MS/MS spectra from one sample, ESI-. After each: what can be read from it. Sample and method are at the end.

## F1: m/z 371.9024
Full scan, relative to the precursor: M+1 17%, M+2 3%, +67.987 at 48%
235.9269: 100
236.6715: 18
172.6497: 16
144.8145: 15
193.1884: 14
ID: Reads as inorganic or metal-containing ion. This scan alone may not settle the call. (p = 0.78). Retention time: 18.4 min. Collision energy 25.

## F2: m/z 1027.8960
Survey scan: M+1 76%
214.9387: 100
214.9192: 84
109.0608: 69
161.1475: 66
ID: Best ion formula, uncertain: C65H119O8-. This scan alone may not settle the call. Some main peaks are unassigned, so the spectrum may be mixed. Retention time: 18.4 min. Collision energy 25.

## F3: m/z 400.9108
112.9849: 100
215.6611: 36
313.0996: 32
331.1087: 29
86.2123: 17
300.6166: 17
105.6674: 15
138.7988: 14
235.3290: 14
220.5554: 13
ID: Reads as inorganic or metal-containing ion. This scan alone may not settle the call. (p = 0.78) The spectrum may be mixed. Retention time: 18.4 min. Collision energy 25.

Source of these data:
Organism: Homo sapiens
Instrument: ABI Sciex 6600 TripleTOF
Run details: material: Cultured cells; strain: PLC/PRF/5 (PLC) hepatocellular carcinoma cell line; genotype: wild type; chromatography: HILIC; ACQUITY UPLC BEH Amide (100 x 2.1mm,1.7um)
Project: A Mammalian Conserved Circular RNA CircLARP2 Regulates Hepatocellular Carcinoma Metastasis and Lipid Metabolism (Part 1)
